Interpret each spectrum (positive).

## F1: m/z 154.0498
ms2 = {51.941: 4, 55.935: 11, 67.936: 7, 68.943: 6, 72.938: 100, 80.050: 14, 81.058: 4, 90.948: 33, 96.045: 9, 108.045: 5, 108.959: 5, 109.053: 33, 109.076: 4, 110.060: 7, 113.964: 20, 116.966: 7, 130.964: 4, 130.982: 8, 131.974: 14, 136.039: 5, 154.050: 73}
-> Ion formula probably C7H8NO3+. Some main peaks are unassigned, so the spectrum may be mixed. RT 1.9 min. CE 60.

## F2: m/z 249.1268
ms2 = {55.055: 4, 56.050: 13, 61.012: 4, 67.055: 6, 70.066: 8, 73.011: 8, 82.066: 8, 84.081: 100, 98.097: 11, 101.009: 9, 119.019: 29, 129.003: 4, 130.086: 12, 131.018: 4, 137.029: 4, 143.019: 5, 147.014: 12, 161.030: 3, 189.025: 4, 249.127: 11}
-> Small ions: 130.086 C6H12NO2+, 98.097 C6H12N+, 84.081 C5H10N+, 82.066 C5H8N+, 70.066 C4H8N+, 67.055 C5H7+. Possible markers: 84.081 (lysine or pipecolate immonium). RT 1.5 min. CE 60.

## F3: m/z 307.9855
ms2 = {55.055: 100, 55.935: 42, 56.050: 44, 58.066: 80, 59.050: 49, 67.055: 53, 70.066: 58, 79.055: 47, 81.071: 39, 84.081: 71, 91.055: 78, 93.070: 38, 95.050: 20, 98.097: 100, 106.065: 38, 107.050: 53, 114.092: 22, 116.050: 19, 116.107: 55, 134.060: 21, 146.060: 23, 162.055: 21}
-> Small ions: 107.050 C7H7O+, 106.065 C7H8N+, 98.097 C6H12N+, 95.050 C6H7O+, 93.070 C7H9+, 91.055 C7H7+, 84.081 C5H10N+, 81.071 C6H9+, 79.055 C6H7+, 70.066 C4H8N+. Possible markers: 91.055 (benzyl or tropylium), 84.081 (lysine or pipecolate immonium), 70.066 (proline immonium). The spectrum may be mixed. RT 3.4 min. CE 60.

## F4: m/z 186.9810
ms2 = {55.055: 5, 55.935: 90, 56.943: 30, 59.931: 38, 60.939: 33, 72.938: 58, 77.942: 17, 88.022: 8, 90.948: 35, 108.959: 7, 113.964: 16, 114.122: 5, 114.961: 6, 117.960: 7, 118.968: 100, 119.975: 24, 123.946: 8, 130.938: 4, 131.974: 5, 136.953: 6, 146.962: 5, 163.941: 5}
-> Likely inorganic or metal-containing ion. The spectrum may be mixed. RT 0.4 min. CE 60.

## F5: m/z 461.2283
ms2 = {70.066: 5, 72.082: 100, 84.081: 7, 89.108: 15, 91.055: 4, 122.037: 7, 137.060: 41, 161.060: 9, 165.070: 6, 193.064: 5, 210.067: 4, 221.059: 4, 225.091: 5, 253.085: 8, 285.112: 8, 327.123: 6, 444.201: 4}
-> Small ions: 89.108 C4H13N2+, 84.081 C5H10N+, 72.082 C4H10N+. RT 3.4 min. CE 60.

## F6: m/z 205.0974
ms2 = {65.039: (11, "C5H5+"), 89.039: (8, "C7H5+"), 91.055: (29, "C7H7+"), 104.050: (15, "C7H6N+"), 115.055: (28, "C9H7+ loss of C2H6N2O2"), 116.050: (18, "C8H6N+ loss of C3H7NO2"), 117.058: (17, "C8H7N+•"), 117.070: (8, "C9H9+ loss of C2H4N2O2"), 118.065: (100, "C8H8N+ loss of C3H5NO2"), 121.029: (6, "C7H5O2+ loss of C4H8N2"), 130.065: (16, "C9H8N+ indolylmethyl (quinolinium)"), 132.045: (7, "C8H6NO+ loss of C3H7NO"), 132.081: (17, "C9H10N+ loss of C2H3NO2"), 142.065: (9, "C10H8N+ loss of CH5NO2"), 143.073: (26, "C10H9N+•"), 144.081: (20, "C10H10N+ loss of CH3NO2"), 146.060: (70, "C9H8NO+ loss of C2H5NO"), 149.023: 23, 159.091: (6, "C10H11N2+ tryptophan immonium"), 170.060: (7, "C11H8NO+ loss of H2O + NH3"), 178.050: 6, 188.071: (44, "C11H10NO2+ loss of NH3")}
-> [M+H]+ of C11H12N2O2, probably Tryptophan, NC(Cc1c[nH]c2ccccc12)C(=O)O. Class: Indoles and derivatives. RT 3.2 min. CE 60.
Candidates for C11H12N2O2 [M+H]+, with the chance of each: Tryptophan, NC(Cc1c[nH]c2ccccc12)C(=O)O, p=0.82; not listed, p=0.18

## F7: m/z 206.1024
ms2 = {55.055: (9, "C4H7+"), 55.935: 10, 56.050: (10, "C3H6N+"), 57.034: (30, "C3H5O+"), 60.045: (30, "C2H6NO+"), 69.034: (44, "C4H5O+"), 70.066: (8, "C4H8N+"), 72.082: (7, "C4H10N+"), 72.938: 13, 82.066: (11, "C5H8N+"), 83.050: (27, "C5H7O+"), 87.922: 6, 90.948: 9, 99.045: (20, "C5H7O2+"), 110.061: (7, "C6H8NO+ loss of C2H8O4"), 111.044: (24, "C6H7O2+ loss of C2H9NO3"), 116.054: 6, 117.055: (31, "C5H9O3+ loss of C3H7NO2"), 150.027: 12, 164.092: (24, "C6H14NO4+ loss of C2H2O"), 188.092: (100, "C8H14NO4+ loss of H2O"), 206.102: (10, "precursor")}
-> Ion C8H16NO5+, likely [M+H]+ of C8H15NO5; structure open. RT 2.3 min. CE 60.
Candidates for C8H15NO5 [M+H]+, with the chance of each: 1-Deoxy-N-acetylglucosamine, CC(=O)NC1COC(CO)C(O)C1O, p=0.15; CC(=O)NCC1OC(CO)C(O)C1O, p=0.14; not listed, p=0.71

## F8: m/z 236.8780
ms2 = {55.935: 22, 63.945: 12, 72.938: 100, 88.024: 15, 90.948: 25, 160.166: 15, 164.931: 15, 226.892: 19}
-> Likely inorganic or metal-containing ion. RT 2.3 min. CE 60.

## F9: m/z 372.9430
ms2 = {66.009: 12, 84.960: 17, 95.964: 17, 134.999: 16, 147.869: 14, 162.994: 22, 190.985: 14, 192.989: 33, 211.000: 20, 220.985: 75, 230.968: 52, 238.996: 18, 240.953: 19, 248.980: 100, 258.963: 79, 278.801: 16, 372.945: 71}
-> Likely inorganic or metal-containing ion. RT 1.3 min. CE 60.

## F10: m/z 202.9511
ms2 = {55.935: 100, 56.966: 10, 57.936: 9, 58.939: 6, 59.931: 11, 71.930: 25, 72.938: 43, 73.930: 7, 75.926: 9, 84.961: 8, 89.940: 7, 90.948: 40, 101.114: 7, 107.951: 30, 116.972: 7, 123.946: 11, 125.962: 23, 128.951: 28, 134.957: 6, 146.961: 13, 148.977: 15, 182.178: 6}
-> Likely inorganic or metal-containing ion. The spectrum may be mixed. RT 0.5 min. CE 60.

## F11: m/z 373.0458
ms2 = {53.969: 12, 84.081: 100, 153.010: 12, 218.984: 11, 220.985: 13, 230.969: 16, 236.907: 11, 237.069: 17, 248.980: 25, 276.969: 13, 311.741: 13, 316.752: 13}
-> Likely inorganic or metal-containing ion. RT 1.3 min. CE 60.

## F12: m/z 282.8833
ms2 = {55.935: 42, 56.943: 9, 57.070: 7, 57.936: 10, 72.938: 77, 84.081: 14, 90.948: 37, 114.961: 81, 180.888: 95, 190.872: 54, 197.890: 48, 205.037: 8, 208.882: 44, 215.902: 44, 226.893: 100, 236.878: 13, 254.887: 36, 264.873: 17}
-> Likely inorganic or metal-containing ion. RT 2.3 min. CE 60.

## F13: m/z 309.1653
ms2 = {55.055: (7, "C4H7+"), 56.050: (13, "C3H6N+"), 70.066: 3, 81.034: (8, "C5H5O+"), 82.066: (11, "C5H8N+"), 84.081: (100, "C5H10N+"), 128.070: (10, "C6H10NO2+"), 130.086: (10, "C6H12NO2+"), 225.123: 13, 273.143: 4, 309.164: (3, "precursor")}
-> Tentatively fructosyl-lysine, NC(CCCCNCC(=O)C(O)C(O)C(O)CO)C(=O)O (C12H24N2O7, [M+H]+). Class: Carboxylic acids and derivatives. RT 1.4 min. CE 60.
Candidates for C12H24N2O7 [M+H]+, with the chance of each: fructosyl-lysine, NC(CCCCNCC(=O)C(O)C(O)C(O)CO)C(=O)O, p=0.69; not listed, p=0.31

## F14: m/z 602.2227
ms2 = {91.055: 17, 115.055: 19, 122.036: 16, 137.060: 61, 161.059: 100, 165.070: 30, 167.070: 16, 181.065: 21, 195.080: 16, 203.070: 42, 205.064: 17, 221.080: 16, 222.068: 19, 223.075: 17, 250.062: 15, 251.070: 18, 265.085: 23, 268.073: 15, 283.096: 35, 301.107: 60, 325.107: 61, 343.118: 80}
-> Ion C30H36NO12+, likely [M+NH4]+ of C30H32O12; structure open. RT 4.0 min. CE 60.

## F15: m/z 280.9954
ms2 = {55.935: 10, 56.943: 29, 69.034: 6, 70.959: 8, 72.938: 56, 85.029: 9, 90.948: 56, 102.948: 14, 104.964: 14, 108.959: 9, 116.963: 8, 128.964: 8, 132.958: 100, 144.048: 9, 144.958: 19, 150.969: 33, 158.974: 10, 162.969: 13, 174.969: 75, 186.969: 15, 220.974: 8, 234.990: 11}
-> Likely inorganic or metal-containing ion. RT 1.5 min. CE 60.

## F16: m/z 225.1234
ms2 = {56.050: (10, "C3H6N+"), 67.055: (7, "C5H7+"), 84.081: (100, "C5H10N+"), 96.045: (17, "C5H6NO+"), 130.086: (14, "C6H12NO2+ loss of C5H5NO"), 225.123: (6, "precursor")}
-> Composition C11H17N2O3+; not identified further. Class: Carboxylic acids and derivatives. RT 1.7 min. CE 60.
Candidates, with the chance of each: 2-amino-6-(3-hydroxypyridin-1-ium-1-yl)hexanoic acid, NC(CCCC[n+]1cccc(O)c1)C(=O)O as [M]+, p=0.22; NC(CCCCn1ccc(=O)cc1)C(=O)O as [M+H]+ (in silico), p=0.06; not listed, p=0.72

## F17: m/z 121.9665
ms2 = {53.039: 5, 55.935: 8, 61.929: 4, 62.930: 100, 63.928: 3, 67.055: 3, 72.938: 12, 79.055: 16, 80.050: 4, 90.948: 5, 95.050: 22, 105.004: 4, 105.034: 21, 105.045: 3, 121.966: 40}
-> Likely inorganic or metal-containing ion. RT 2.0 min. CE 60.

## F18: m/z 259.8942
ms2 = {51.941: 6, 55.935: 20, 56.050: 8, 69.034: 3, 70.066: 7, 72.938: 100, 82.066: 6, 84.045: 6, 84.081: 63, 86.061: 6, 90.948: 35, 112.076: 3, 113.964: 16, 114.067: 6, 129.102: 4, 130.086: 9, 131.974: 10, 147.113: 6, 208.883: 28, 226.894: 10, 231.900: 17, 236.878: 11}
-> Likely inorganic or metal-containing ion. The spectrum may be mixed. RT 2.5 min. CE 60.

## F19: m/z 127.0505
ms2 = {53.039: (3, "C4H5+ loss of CH2N2O2"), 53.940: 4, 54.035: (23, "C3H4N+ loss of C2H3NO2"), 55.019: 2, 55.055: (8, "C4H7+ loss of CN2O2"), 56.050: (20, "C3H6N+ loss of C2HNO2"), 58.066: 2, 67.936: 7, 70.066: 2, 81.034: 3, 81.045: (5, "C4H5N2+ loss of CH2O2"), 81.070: 2, 82.029: (14, "C4H4NO+ loss of CH3NO"), 82.066: 8, 84.045: (24, "C4H6NO+ loss of HNCO"), 84.081: 4, 86.097: 3, 109.040: (16, "C5H5N2O+ loss of H2O"), 110.024: (59, "C5H4NO2+ loss of NH3"), 127.050: (100, "precursor")}
-> [M+H]+ of C5H6N2O2, probably Thymine, Cc1cnc(O)nc1O. Class: Diazines. RT 2.9 min. CE 60.
Candidates for C5H6N2O2 [M+H]+, with the chance of each: Thymine, Cc1cnc(O)nc1O, p=0.86; not listed, p=0.14

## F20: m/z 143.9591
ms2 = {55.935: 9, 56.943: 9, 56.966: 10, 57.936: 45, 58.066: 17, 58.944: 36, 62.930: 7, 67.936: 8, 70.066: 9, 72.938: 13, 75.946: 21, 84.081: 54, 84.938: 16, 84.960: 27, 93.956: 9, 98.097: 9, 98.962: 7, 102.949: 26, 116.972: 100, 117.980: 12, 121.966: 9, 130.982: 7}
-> Likely inorganic or metal-containing ion. RT 2.1 min. CE 60.

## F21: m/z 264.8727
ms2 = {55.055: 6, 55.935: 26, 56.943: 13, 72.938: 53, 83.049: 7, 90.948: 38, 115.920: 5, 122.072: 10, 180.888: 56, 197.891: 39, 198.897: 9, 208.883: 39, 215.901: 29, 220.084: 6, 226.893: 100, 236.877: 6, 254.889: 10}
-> Likely inorganic or metal-containing ion. RT 2.2 min. CE 60.

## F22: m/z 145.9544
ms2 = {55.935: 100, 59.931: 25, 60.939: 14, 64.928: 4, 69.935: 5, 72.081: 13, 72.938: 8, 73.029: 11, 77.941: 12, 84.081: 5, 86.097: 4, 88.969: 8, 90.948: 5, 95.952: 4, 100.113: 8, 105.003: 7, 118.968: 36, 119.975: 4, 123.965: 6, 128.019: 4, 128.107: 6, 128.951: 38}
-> Likely inorganic or metal-containing ion. RT 2.7 min. CE 60.

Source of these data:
Sample origin: Rattus norvegicus
MS platform: Thermo Q Exactive Orbitrap
Preparation in this study: Feces (100 mg) extracted with 75% methanol, sonicated, centrifuged and filtered; reversed-phase UPLC HSS T3 column, Thermo Q Exactive Orbitrap.
Time: 2 weeks
Material: feces
Health: CCl4-induced liver fibrosis
Dose: 100 mg/kg body weight
Sample metadata: treatment: 40% CCl4 + corn oil(Two times each week)
Data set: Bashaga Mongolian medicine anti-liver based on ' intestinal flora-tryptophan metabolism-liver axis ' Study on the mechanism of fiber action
